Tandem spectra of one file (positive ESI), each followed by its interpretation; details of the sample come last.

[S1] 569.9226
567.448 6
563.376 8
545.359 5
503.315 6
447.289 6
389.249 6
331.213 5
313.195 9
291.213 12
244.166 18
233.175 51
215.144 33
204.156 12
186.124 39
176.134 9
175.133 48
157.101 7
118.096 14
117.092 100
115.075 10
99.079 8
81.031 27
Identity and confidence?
Small ions: 157.101 C12H13+, 115.075 C6H11O2+. Formula: undetermined. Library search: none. Eluted at 7.2 min.

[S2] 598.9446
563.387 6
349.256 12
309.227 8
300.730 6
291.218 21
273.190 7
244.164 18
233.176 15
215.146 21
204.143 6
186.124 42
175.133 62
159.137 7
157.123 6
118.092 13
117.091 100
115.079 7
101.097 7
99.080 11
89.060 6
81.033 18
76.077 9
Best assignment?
Small ions: 101.097 C6H13O+, 89.060 C4H9O2+. Formula: undetermined. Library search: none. Eluted at 7.4 min.

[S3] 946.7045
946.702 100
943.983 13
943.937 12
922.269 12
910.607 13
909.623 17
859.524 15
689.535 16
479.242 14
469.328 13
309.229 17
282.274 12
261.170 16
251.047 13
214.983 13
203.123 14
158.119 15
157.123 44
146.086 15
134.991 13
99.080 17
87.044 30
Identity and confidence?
Small ions: 157.123 C9H17O2+, 87.044 C4H7O2+. Formula: undetermined. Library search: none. Eluted at 7.4 min.

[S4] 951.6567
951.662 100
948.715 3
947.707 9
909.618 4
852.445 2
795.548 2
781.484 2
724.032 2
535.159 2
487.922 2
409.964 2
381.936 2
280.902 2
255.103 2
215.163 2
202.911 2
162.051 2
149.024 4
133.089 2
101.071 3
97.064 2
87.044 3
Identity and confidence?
Small ions: 101.071 C4H9N2O+, 87.044 C4H7O2+. Formula: undetermined. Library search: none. Eluted at 7.4 min.

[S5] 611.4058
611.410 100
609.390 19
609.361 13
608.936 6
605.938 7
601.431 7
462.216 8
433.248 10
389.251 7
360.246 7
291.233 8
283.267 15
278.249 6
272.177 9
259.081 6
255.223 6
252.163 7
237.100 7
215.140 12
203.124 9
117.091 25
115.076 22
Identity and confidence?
Small ions: 117.091 C6H13O2+, 115.076 C6H11O2+. Formula: undetermined. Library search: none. Eluted at 7.5 min.

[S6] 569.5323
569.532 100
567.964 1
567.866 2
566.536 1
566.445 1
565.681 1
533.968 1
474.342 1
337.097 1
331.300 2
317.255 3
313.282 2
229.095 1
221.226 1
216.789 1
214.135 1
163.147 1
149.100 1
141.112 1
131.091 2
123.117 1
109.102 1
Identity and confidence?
Small ions: 163.147 C12H19+, 123.117 C9H15+, 109.102 C8H13+. Formula: undetermined. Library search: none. Eluted at 7.5 min.

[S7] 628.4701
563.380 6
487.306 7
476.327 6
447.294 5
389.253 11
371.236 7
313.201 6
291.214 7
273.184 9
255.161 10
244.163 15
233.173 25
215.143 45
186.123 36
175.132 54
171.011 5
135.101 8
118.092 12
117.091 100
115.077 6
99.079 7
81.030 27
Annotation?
Small ions: 135.101 C6H15O3+, 117.091 C6H13O2+. Formula: undetermined. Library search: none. Eluted at 7.6 min.

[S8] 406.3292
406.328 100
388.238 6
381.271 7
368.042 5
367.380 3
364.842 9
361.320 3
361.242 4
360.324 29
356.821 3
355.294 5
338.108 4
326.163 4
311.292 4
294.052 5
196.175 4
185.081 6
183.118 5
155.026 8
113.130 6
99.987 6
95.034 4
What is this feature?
Precursor loses CH2O2 to 360.324. Small ions: 95.034 C3H3N4+. Ranked ion formulas (unconfirmed): C25H44NO3+ 0.10. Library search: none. Eluted at 7.6 min.

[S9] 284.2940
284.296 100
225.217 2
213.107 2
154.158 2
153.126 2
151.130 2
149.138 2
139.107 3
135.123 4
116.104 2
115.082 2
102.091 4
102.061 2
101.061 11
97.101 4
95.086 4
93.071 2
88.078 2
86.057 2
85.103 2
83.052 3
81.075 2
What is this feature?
Tentative composition C18H38NO+. Eluted at 7.7 min.

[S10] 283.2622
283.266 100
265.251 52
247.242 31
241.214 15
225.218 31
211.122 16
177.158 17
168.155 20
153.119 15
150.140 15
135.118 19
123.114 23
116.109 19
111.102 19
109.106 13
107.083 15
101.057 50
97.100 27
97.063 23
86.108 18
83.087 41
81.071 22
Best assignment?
Precursor loses H2O to 265.251, 2 H2O to 247.242, C3H6 to 241.214. Small ions: 97.100 C7H13+, 81.071 C6H9+. Formula: undetermined. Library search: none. Eluted at 7.7 min.

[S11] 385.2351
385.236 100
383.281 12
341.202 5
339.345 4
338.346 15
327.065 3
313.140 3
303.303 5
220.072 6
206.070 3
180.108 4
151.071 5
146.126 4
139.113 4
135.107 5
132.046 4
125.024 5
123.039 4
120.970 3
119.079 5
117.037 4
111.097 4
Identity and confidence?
The ion is C22H34NaO4+. Another ion of the same compound would help confirm this. Eluted at 7.8 min.

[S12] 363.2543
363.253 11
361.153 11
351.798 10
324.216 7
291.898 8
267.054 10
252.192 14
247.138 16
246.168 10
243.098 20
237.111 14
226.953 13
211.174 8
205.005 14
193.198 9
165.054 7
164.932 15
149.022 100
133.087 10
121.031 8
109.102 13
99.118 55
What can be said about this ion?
[M+H]+ of C22H34O4; a weak lead is Diheptyl phthalate, CCCCCCCOC(=O)c1ccccc1C(=O)OCCCCCCC or something close to it. Class: Benzene and substituted derivatives. Eluted at 7.8 min.
Chance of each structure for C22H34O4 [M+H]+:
Diheptyl phthalate, CCCCCCCOC(=O)c1ccccc1C(=O)OCCCCCCC 13%
Diisoheptyl phthalate, CC(C)CCCCOC(=O)c1ccccc1C(=O)OCCCCC(C)C 5%
none of these 82%
Peaks:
99.118 C7H15+
109.102 C8H13+
149.022 C8H5O3+
165.054 C9H9O3+ loss of C13H26O
237.111 C13H17O4+ loss of C9H18
363.253 C22H35O4+ (precursor)

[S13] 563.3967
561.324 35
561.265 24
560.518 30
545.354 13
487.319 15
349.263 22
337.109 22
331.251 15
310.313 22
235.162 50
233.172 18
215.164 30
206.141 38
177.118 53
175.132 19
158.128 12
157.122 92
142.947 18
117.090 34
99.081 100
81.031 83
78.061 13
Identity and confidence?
Small ions: 157.122 C9H17O2+, 99.081 C6H11O+. Formula: undetermined. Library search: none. Eluted at 8.0 min.

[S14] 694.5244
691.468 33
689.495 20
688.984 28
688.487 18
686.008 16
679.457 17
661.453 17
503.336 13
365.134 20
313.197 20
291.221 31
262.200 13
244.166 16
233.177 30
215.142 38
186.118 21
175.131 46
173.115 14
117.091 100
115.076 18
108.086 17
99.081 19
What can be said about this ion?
Tentative composition C40H72NO8+. Another ion of the same compound would help confirm this. Eluted at 8.0 min.

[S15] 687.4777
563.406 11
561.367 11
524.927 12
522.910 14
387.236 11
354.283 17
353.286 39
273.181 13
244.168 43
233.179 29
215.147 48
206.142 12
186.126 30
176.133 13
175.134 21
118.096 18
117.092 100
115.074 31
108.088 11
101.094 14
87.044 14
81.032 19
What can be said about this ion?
Small ions: 117.092 C6H13O2+, 87.044 C4H7O2+. Formula: undetermined. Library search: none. Eluted at 8.1 min.

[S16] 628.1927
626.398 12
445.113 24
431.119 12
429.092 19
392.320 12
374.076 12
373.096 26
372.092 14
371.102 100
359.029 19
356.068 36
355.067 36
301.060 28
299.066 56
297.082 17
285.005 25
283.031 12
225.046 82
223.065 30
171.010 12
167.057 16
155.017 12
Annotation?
Reads as siloxane background ion. A better scan would help confirm this. Eluted at 8.1 min.

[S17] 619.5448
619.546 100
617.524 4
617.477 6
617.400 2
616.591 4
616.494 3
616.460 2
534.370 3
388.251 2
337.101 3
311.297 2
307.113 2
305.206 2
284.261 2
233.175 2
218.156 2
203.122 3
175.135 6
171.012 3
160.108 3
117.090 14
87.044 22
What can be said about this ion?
Small ions: 160.108 C6H14N3O2+, 87.044 C4H7O2+. Formula: undetermined. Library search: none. Eluted at 8.1 min.

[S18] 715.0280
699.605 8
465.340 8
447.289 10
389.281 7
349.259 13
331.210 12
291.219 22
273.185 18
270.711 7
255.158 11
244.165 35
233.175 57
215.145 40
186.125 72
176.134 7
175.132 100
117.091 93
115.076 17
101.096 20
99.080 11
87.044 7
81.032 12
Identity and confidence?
Small ions: 117.091 C6H13O2+, 115.076 C6H11O2+, 87.044 C4H7O2+. Formula: undetermined. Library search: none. Eluted at 8.2 min.

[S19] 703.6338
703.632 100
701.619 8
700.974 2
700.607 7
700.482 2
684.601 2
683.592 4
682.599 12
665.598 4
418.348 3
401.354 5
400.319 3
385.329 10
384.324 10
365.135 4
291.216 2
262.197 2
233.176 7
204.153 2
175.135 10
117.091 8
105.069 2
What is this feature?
The ion is C42H84N2NaO4+. Another ion of the same compound would help confirm this. Eluted at 8.2 min.

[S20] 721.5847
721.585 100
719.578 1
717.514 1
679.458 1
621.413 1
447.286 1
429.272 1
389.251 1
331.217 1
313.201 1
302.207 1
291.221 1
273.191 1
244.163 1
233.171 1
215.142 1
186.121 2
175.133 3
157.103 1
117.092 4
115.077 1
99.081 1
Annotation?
Small ions: 117.092 C6H13O2+, 99.081 C6H11O+. Formula: undetermined. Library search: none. Eluted at 8.2 min.

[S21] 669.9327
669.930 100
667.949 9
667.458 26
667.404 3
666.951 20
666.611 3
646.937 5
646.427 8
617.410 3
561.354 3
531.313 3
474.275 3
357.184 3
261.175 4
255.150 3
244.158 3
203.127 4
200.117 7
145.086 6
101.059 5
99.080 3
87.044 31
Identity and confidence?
Small ions: 145.086 C7H13O3+, 87.044 C4H7O2+. Formula: undetermined. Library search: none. Eluted at 8.3 min.

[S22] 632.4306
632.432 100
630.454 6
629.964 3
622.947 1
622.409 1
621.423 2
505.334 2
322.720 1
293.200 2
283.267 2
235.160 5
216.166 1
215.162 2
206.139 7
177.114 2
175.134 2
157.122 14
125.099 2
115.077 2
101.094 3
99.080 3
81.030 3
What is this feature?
Tentative composition C33H63NO8P+. A better scan would help confirm this. Eluted at 8.4 min.
Chance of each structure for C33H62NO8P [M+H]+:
CCCCC=CCCCCCCCC(=O)NCCOP(=O)(O)OCC(O)COC(=O)CCCCCCCC=CCCCC 11%
CCCCCC=CCC=CCCCCCCCCCCCC(=O)NCCOP(=O)(O)OCC(O)COC(=O)CCCCC 4%
none of these 85%
Peaks:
99.080 C6H11O+
157.122 C9H17O2+
175.134 C12H17N+•
206.139 C9H20NO4+
632.432 C33H63NO8P+ (precursor)

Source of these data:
Mass spectrometer: maXis
This injection: run type: blank
Dataset: Danone fermentation study
